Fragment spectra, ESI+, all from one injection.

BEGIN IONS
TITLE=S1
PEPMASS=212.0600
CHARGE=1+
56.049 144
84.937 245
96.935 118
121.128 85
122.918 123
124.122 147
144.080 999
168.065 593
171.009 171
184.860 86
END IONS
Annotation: Low-mass fragments fit 56.049 C3H6N+.

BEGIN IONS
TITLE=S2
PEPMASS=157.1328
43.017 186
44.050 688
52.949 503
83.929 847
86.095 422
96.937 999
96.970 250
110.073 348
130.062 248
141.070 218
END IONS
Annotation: Ion formula probably C8H17N2O+. This spectrum alone may not be enough to confirm it. Much of the strong signal is not assigned to this ion.

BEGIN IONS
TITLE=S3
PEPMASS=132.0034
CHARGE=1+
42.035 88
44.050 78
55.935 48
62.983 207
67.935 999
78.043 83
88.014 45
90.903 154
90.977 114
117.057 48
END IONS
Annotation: Reads as inorganic or metal-containing ion.

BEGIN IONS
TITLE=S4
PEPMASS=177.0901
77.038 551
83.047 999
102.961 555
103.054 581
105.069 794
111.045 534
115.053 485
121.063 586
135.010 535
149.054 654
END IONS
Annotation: Ion formula probably C11H13O2+. Much of the strong signal is not assigned to this ion.

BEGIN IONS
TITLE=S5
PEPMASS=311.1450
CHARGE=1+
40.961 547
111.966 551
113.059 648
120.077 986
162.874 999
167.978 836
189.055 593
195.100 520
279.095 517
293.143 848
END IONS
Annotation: Unassigned.

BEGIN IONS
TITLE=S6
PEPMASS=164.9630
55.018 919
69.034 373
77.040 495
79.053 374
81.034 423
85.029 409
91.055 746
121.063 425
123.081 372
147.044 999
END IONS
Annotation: Not annotated.

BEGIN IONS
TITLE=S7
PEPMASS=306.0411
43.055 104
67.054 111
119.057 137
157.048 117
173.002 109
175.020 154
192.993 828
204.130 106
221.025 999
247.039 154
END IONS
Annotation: Low-mass fragments fit 67.054 C5H7+, 43.055 C3H7+.

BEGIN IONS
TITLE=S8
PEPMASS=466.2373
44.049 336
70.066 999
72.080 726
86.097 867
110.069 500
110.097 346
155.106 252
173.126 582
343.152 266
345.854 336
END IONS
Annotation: Low-mass fragments fit 110.097 C7H12N+, 86.097 C5H12N+, 72.080 C4H10N+, 70.066 C4H8N+, 44.049 C2H6N+. Commonly read as 86.097 (leucine or isoleucine immonium), 70.066 (proline immonium), though other structures fit.

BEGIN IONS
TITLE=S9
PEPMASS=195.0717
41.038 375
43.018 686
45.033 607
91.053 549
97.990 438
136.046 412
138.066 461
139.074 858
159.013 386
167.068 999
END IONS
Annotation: Unassigned.

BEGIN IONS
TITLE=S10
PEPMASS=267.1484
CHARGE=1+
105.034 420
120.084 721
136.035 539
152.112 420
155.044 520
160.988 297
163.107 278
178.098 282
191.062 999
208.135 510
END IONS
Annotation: Not annotated.

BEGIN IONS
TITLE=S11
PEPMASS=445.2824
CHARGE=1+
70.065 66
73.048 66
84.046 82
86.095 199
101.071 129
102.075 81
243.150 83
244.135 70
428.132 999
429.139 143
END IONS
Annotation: Low-mass fragments fit 101.071 C4H9N2O+, 86.095 C5H12N+, 70.065 C4H8N+. Commonly read as 86.095 (leucine or isoleucine immonium), though other structures fit.

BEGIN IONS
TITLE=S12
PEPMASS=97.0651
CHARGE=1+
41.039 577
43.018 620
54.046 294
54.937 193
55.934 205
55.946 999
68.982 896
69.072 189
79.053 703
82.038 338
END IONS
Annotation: Ion C6H9O+, likely [M+H]+ of C6H8O; structure open. Much of the strong signal is not assigned to this ion.

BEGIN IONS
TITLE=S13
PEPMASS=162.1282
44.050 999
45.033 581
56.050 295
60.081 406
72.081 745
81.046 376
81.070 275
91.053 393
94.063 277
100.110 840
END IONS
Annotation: Ion C11H16N+, likely [M+H]+ of C11H15N; structure open.

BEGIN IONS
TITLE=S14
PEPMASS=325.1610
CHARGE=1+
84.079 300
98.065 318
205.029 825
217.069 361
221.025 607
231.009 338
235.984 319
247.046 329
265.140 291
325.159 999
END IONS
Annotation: Losses from the precursor: C2H4O2 to 265.140.

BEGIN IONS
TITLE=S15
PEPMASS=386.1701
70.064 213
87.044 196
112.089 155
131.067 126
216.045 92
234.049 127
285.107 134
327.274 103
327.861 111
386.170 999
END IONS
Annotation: Low-mass fragments fit 87.044 C4H7O2+, 70.064 C4H8N+. Commonly read as 70.064 (proline immonium), though other structures fit.

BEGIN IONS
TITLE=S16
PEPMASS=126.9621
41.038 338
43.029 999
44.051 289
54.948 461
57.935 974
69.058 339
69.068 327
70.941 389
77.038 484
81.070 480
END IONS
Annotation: Unknown.

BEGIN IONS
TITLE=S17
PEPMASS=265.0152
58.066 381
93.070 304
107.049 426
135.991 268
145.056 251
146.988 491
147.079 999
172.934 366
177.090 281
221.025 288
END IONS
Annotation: Losses from the precursor: CO2 to 221.025. Low-mass fragments fit 58.066 C3H8N+.

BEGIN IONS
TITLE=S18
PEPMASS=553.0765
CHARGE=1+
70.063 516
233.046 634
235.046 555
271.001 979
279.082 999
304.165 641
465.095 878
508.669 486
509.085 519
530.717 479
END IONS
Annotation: Losses from the precursor: CO2 to 509.085.

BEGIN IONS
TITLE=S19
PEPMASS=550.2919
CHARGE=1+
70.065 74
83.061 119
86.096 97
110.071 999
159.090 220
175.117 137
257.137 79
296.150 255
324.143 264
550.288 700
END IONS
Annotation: Low-mass fragments fit 86.096 C5H12N+, 83.061 C4H7N2+, 70.065 C4H8N+.

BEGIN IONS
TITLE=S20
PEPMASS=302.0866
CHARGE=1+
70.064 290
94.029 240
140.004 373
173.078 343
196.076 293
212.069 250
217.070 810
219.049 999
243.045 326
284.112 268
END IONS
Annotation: Low-mass fragments fit 70.064 C4H8N+. Commonly read as 70.064 (proline immonium), though other structures fit.

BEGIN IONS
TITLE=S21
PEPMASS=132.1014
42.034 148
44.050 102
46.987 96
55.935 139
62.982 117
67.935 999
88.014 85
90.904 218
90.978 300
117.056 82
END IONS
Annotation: Ion formula probably C6H14NO2+. This spectrum alone may not be enough to confirm it. Much of the strong signal is not assigned to this ion.

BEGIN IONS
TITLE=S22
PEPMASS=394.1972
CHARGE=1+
44.021 182
55.054 230 C4H7+
86.096 522 C5H12N+
115.085 165 C5H11N2O+
120.079 660
141.100 393
156.075 161 C6H10N3O2+
183.110 174
201.122 999 C9H17N2O3+
235.102 331
END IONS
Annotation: Ion C19H28N3O6+, likely [M+H]+ of C19H27N3O6; structure open.
Structure candidates for C19H27N3O6 [M+H]+, most likely first: Asp-Ile-Phe, CCC(C)C(NC(=O)C(N)CC(=O)O)C(=O)NC(Cc1ccccc1)C(=O)O, p=0.14 | Asp-Leu-Phe, CC(C)CC(NC(=O)C(N)CC(=O)O)C(=O)NC(Cc1ccccc1)C(=O)O, p=0.11 | Leu-Asp-Phe, CC(C)CC(N)C(=O)NC(CC(=O)O)C(=O)NC(Cc1ccccc1)C(=O)O, p=0.06 | something else, p=0.69

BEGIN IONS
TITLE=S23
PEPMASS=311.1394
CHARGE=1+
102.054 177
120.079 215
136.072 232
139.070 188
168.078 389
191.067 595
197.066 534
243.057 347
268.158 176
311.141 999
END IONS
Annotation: Low-mass fragments fit 102.054 C4H8NO2+.

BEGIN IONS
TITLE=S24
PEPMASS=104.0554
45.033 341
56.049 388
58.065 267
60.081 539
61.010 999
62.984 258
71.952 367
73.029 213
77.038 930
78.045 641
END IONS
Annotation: Low-mass fragments fit 56.049 C3H6N+, 45.033 C2H5O+.

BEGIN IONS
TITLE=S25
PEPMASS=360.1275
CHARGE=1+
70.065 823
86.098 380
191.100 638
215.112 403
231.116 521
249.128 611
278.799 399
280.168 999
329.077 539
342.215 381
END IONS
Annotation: Losses from the precursor: SO3 to 280.168. Low-mass fragments fit 70.065 C4H8N+. Commonly read as 70.065 (proline immonium), though other structures fit.

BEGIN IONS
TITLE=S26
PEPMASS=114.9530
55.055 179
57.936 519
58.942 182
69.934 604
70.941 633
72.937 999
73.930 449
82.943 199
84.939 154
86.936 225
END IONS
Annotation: Reads as inorganic or metal-containing ion.

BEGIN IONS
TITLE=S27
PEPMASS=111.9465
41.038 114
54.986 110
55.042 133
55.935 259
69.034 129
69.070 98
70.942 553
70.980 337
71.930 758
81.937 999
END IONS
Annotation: Reads as inorganic or metal-containing ion.

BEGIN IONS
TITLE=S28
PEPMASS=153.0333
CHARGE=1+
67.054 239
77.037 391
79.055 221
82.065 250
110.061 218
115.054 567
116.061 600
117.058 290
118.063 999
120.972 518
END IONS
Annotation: Ion formula probably C11H5O+. Much of the strong signal is not assigned to this ion.

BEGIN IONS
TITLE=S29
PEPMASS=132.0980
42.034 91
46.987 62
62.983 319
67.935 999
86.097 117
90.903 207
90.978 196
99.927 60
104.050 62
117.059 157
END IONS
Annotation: No annotation.

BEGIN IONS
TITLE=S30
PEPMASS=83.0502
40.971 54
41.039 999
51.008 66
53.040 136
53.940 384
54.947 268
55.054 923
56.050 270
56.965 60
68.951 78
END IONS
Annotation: Losses from the precursor: CO to 55.054, CH2O to 53.040, C2H2O to 41.039. Low-mass fragments fit 55.054 C4H7+, 41.039 C3H5+.

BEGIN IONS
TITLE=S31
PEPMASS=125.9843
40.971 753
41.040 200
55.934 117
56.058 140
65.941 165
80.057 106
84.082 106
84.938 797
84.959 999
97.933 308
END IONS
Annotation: Reads as inorganic or metal-containing ion.

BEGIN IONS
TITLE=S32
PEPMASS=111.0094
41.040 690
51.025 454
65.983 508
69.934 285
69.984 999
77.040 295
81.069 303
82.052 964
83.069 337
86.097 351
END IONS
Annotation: Not annotated.

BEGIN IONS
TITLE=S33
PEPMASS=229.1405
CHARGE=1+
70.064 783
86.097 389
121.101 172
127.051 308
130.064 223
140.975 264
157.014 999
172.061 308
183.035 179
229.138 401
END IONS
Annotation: Low-mass fragments fit 70.064 C4H8N+. Commonly read as 70.064 (proline immonium), though other structures fit.

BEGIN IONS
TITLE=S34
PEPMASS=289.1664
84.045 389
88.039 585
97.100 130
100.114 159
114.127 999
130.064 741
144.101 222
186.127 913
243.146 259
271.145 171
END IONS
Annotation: Formula candidates: C15H21N4O2+ (score 0.65, explains 73%). The first would be C15H20N4O2 as [M+H]+. If C15H21N4O2+: main product ions: 186.127 C13H16N+, 130.064 C9H8N+, 114.127 C7H16N+, 97.100 C7H13+, 88.039 C3H6NO2+, 84.045 C4H6NO+.

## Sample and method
Organism: Homo sapiens
Acquired on: 6545 Q-TOF LC/MS
Study: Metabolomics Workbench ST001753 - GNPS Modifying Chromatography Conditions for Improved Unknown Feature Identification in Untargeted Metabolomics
Keywords: GNPS
